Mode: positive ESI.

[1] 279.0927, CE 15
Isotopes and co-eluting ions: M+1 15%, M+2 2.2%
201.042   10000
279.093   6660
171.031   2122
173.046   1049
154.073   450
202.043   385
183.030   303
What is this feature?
The ion is C18H16OP+. This scan alone may not settle the call. Much of the strong signal is not assigned to this ion. Retention 350 s.

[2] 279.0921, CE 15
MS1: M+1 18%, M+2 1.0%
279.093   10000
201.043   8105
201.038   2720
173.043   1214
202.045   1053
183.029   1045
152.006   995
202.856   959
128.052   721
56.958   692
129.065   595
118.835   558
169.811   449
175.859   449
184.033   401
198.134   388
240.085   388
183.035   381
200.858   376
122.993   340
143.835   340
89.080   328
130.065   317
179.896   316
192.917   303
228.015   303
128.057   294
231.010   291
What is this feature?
Ion formula probably C18H16OP+. Much of the strong signal is not assigned to this ion. Retention 350 s.

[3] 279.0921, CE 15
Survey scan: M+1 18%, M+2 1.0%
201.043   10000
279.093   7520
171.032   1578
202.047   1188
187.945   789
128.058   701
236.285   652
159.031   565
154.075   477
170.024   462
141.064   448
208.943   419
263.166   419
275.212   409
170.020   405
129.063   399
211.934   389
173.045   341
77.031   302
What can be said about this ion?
Likely formula C18H15OP ([M+H]+, ion C18H16OP+). Likely class: Benzene and substituted derivatives. This scan alone may not settle the call. (p = 0.93). Retention 350 s.
Possible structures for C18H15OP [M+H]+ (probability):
Triphenylphosphine oxide, O=P(c1ccccc1)(c1ccccc1)c1ccccc1: 0.10
other: 0.90
Peaks:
279.093 = C18H16OP+ (precursor)
201.043 = C12H10OP+ loss of C6H6

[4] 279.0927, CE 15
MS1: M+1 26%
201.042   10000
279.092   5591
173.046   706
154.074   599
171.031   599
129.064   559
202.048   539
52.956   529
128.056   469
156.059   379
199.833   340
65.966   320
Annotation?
The ion is C18H16OP+. This scan alone may not settle the call. Much of the strong signal is not assigned to this ion. Retention 351 s.

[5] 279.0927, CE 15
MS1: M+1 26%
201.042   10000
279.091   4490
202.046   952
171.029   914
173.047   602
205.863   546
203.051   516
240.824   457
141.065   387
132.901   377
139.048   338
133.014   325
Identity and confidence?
[M+H]+ of C18H15OP, probably Triphenylphosphine oxide, O=P(c1ccccc1)(c1ccccc1)c1ccccc1. Much of the strong signal is not assigned to this ion. Retention 351 s.

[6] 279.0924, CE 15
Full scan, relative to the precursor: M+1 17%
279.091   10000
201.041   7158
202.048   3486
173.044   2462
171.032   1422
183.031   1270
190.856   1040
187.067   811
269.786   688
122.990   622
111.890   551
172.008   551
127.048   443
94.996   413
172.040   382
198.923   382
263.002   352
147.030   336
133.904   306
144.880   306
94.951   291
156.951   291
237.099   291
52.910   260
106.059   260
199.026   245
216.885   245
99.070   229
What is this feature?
[M+H]+ of C18H15OP; best candidate, uncertain: Triphenylphosphine oxide, O=P(c1ccccc1)(c1ccccc1)c1ccccc1. Much of the strong signal is not assigned to this ion. Retention 351 s.

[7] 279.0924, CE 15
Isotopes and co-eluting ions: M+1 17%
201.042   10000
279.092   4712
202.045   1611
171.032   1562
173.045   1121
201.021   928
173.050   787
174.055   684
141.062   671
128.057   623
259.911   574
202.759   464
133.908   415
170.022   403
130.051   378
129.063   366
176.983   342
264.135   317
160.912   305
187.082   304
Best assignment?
[M+H]+ of C18H15OP, probably Triphenylphosphine oxide, O=P(c1ccccc1)(c1ccccc1)c1ccccc1. Much of the strong signal is not assigned to this ion. Retention 351 s.

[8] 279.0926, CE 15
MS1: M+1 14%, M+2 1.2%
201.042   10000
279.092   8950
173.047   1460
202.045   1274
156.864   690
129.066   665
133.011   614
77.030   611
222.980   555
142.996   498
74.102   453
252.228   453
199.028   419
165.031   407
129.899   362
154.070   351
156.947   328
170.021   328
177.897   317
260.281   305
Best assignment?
The ion is C18H16OP+. This scan alone may not settle the call. Much of the strong signal is not assigned to this ion. Retention 352 s.

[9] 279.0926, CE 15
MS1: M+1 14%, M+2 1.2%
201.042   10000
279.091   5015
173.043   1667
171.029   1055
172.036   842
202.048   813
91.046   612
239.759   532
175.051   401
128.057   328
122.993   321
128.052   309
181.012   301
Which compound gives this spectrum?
[M+H]+ of C18H15OP, probably Triphenylphosphine oxide, O=P(c1ccccc1)(c1ccccc1)c1ccccc1. Much of the strong signal is not assigned to this ion. Retention 352 s.

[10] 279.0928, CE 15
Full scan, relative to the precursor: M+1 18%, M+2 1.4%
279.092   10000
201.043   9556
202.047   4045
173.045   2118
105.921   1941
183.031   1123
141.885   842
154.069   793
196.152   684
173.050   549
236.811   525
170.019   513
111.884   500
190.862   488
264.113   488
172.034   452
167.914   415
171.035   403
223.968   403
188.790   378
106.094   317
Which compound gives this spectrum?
The ion is C18H16OP+. This scan alone may not settle the call. Much of the strong signal is not assigned to this ion. Retention 354 s.

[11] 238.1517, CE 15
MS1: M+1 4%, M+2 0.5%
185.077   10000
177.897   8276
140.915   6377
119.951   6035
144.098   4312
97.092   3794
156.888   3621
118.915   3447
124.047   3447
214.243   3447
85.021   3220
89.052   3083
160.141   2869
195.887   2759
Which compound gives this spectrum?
Likely multiply charged ion. This ion alone may not settle the call. (p = 0.90). Retention 354 s.

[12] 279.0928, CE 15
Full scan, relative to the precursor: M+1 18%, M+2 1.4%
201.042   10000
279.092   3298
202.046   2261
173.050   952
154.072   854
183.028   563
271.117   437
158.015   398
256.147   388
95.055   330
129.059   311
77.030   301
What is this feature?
The ion is C18H16OP+. This scan alone may not settle the call. Much of the strong signal is not assigned to this ion. Retention 354 s.

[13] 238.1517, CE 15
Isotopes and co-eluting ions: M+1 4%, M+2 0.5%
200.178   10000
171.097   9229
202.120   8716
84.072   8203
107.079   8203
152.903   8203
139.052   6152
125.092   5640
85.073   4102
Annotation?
Likely multiply charged ion. This ion alone may not settle the call. (p = 0.90). Retention 354 s.

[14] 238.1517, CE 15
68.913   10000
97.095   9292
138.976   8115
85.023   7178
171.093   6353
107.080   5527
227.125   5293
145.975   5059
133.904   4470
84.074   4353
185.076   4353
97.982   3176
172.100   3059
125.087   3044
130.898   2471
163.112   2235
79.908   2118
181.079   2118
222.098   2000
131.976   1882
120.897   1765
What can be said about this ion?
Likely multiply charged ion. This ion alone may not settle the call. (p = 0.90). Retention 355 s.

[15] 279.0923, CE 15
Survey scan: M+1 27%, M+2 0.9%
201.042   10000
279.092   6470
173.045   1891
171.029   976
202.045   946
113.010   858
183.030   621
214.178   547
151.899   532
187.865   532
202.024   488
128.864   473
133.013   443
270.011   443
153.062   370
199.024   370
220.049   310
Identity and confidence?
The ion is C18H16OP+. This scan alone may not settle the call. Much of the strong signal is not assigned to this ion. Retention 355 s.

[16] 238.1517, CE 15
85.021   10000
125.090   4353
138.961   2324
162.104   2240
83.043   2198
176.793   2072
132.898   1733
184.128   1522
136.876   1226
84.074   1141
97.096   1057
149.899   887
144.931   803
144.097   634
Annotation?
Likely multiply charged ion. This ion alone may not settle the call. (p = 0.90). Retention 355 s.

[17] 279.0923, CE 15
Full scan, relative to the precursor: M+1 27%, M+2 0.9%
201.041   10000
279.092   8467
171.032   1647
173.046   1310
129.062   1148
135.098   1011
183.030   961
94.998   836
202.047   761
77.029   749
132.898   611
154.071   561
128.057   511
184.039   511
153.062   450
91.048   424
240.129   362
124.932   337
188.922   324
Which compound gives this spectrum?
[M+H]+ of C18H15OP, probably Triphenylphosphine oxide, O=P(c1ccccc1)(c1ccccc1)c1ccccc1. Much of the strong signal is not assigned to this ion. Retention 355 s.

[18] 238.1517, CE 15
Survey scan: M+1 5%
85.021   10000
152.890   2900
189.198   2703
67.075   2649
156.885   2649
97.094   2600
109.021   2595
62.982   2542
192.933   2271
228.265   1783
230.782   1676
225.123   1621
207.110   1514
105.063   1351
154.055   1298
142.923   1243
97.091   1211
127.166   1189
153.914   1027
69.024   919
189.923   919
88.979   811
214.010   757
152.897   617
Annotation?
Likely multiply charged ion. This ion alone may not settle the call. (p = 0.90). Retention 355 s.

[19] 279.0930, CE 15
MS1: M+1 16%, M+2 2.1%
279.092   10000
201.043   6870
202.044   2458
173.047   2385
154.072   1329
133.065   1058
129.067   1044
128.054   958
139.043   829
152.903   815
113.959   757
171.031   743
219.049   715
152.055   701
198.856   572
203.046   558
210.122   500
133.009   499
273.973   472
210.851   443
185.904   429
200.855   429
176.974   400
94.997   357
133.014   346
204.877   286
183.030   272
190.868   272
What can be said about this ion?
The ion is C18H16OP+. Much of the strong signal is not assigned to this ion. Retention 356 s.

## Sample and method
Instrument: Waters SYNAPT G2-S
